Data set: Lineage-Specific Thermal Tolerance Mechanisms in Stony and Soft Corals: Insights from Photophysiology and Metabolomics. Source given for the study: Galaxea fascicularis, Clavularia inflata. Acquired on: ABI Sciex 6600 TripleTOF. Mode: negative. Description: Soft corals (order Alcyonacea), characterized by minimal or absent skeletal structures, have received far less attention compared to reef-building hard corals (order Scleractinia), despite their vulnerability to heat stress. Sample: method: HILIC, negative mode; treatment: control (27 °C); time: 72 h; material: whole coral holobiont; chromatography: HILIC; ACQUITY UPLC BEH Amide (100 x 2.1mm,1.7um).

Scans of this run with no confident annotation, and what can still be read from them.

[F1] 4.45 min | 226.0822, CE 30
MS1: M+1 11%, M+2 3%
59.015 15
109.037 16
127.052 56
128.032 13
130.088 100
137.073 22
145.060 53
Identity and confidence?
Fragments with one fitting formula: 130.088 C6H12NO2-, 59.015 C2H3O2-. Formula: undetermined. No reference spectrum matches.

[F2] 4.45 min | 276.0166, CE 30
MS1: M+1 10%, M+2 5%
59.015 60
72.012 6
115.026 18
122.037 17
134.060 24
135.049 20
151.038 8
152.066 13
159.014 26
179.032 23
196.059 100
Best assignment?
Best ion formula, uncertain: C9H10NO7S-. This scan alone may not settle the call. Much of the strong signal is not assigned to this ion.

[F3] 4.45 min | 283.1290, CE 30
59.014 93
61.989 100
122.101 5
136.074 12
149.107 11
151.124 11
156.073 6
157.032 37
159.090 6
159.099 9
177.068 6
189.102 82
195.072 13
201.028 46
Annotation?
Formula candidates: C13H19N2O5- 0.61. Assuming C13H19N2O5-: main product ions: 189.102 C11H13N2O-, 151.124 C9H15N2-, 149.107 C9H13N2-, 59.014 C2H3O2-. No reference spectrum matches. The spectrum may be mixed.

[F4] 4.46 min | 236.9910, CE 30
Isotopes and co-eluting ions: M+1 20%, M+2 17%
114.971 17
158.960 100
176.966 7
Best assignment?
Reads as inorganic or metal-containing ion.

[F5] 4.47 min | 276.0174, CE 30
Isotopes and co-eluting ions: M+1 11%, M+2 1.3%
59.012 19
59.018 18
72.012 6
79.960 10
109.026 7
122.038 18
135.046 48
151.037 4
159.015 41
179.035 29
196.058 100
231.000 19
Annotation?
Best ion formula, uncertain: C9H10NO7S-. This scan alone may not settle the call. Much of the strong signal is not assigned to this ion.

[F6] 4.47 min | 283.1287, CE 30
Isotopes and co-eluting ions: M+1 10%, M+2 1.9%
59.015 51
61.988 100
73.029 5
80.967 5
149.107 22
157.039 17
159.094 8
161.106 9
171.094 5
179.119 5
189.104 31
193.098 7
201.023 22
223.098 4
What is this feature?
Fragments with one fitting formula: 59.015 C2H3O2-. Formula candidates: C13H19N2O5- 0.50. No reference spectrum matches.

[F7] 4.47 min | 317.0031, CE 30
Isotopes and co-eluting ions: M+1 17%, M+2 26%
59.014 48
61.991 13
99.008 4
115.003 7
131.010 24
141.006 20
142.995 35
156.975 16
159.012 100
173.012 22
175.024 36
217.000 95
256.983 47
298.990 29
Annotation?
Neutral losses: C2H4O2 to 256.983. Fragments with one fitting formula: 115.003 C4H3O4-, 59.014 C2H3O2-. Formula: undetermined. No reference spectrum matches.

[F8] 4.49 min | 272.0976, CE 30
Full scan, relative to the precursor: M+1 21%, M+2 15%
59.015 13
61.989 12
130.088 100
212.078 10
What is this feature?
Neutral losses: C2H4O2 to 212.078. Formula candidates: C8H18NO9- 0.59. Assuming C8H18NO9-: fragments: 212.078 C6H14NO7-, 130.088 C6H12NO2-. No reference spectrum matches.

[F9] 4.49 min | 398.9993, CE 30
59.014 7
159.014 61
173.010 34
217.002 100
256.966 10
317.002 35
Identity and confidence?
Fragments with one fitting formula: 59.014 C2H3O2-. Formula candidates: C10H13N2O11P2- 0.11. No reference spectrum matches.

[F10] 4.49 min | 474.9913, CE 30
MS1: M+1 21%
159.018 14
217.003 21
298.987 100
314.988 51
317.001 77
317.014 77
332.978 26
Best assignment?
Reads as inorganic or metal-containing ion. This scan alone may not settle the call.

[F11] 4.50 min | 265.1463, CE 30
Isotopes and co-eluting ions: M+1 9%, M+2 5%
59.018 5
61.988 7
96.960 100 HO4S-
265.146 61 C12H25O4S- (precursor)
Which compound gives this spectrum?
Ion C12H25O4S-, likely [M-H]- of C12H26O4S; structure open. Class: Organic sulfuric acids and derivatives.
Structure candidates for C12H26O4S [M-H]-, most likely first: Dodecyl sulfate, CCCCCCCCCCCCOS(=O)(=O)O 0.30 | dodecan-5-yl hydrogen sulfate, CCCCCCCC(CCCC)OS(=O)(=O)O 0.04 | dodecan-4-yl hydrogen sulfate, CCCCCCCCC(CCC)OS(=O)(=O)O 0.04 | not listed 0.62

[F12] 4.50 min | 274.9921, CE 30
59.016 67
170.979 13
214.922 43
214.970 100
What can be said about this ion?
Reads as inorganic or metal-containing ion. This scan alone may not settle the call.

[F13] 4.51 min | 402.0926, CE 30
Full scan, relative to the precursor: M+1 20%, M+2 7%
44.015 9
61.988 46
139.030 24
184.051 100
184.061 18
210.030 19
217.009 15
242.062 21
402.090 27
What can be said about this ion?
Formula candidates: C18H16N3O8- 0.66. Assuming C18H16N3O8-: assigned ions: 217.009 C6H5N2O7-, 184.061 C8H10NO4-, 184.051 C10H6N3O-, 44.015 CH2NO-. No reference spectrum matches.

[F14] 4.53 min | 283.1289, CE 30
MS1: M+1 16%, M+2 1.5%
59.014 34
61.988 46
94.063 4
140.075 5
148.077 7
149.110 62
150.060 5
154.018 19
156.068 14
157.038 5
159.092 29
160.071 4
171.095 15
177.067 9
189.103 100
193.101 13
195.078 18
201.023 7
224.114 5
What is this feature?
Fragments with one fitting formula: 159.092 C10H11N2-, 59.014 C2H3O2-. Formula: undetermined. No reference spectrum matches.

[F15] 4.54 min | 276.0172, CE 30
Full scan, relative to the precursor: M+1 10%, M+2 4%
59.013 25 C2H3O2-
72.006 11
79.957 5
109.032 7
122.040 9
134.062 16
135.045 77 C8H7O2-
150.056 16 C8H8NO2-
151.041 5 C8H7O3-
152.068 29
152.078 13
159.012 5 C6H7O3S-
179.036 100 C9H7O4- (loss of H3NO3S)
196.062 81 C9H10NO4- (loss of SO3)
196.076 12
214.997 6
215.010 9
230.995 10
239.968 10
276.018 14 C9H10NO7S- (precursor)
Annotation?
Ion C9H10NO7S-, likely [M-H]- of C9H11NO7S; structure open. This scan alone may not settle the call.

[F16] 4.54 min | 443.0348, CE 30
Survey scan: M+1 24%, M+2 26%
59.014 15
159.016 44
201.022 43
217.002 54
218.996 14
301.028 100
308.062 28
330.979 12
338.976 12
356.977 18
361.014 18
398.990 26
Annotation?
Fragments with one fitting formula: 59.014 C2H3O2-. Formula candidates: C11H15N4O13S- 0.15. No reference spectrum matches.

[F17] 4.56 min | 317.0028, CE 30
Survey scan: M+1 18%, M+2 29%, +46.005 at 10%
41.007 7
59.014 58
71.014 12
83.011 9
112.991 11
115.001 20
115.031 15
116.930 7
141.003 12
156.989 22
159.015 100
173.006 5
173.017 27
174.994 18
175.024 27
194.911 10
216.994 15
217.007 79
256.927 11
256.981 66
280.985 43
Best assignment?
Neutral losses: C2H4O2 to 256.981. Fragments with one fitting formula: 71.014 C3H3O2-, 59.014 C2H3O2-. Formula: undetermined. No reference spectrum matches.

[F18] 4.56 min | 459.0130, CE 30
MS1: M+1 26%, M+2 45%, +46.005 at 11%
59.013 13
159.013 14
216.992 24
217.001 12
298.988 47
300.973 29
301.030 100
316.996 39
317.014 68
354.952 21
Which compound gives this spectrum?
Fragments with one fitting formula: 59.013 C2H3O2-. Formula candidates: C18H16ClO10S- 0.09. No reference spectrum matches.

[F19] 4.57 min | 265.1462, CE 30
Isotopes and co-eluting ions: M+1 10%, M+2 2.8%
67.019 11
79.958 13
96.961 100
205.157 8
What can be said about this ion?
Formula candidates: C12H25O4S- 0.61. If right, neutral C12H26O4S, [M-H]-. Assuming C12H25O4S-: assigned ions: 96.961 HO4S-, 67.019 C4H3O-. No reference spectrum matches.

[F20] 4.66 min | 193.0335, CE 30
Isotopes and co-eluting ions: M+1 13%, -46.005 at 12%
72.993 100 C2HO3-
Annotation?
Best ion formula, uncertain: C6H9O7-.

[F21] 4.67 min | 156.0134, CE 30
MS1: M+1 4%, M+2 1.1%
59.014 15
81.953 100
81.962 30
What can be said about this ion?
Reads as inorganic or metal-containing ion.

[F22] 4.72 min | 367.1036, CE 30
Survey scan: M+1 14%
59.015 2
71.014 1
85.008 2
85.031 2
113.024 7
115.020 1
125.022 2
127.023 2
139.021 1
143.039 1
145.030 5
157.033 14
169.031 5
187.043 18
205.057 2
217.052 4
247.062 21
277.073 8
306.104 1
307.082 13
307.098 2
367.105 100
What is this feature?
Neutral losses: C2H4O2 to 307.082, C6H12O6 to 187.043. Fragments with one fitting formula: 113.024 C5H5O3-, 71.014 C3H3O2-, 59.015 C2H3O2-. Often a marker: 113.024 (hexuronic acid or hexose fragment); isomers are possible. Formula: undetermined. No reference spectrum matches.
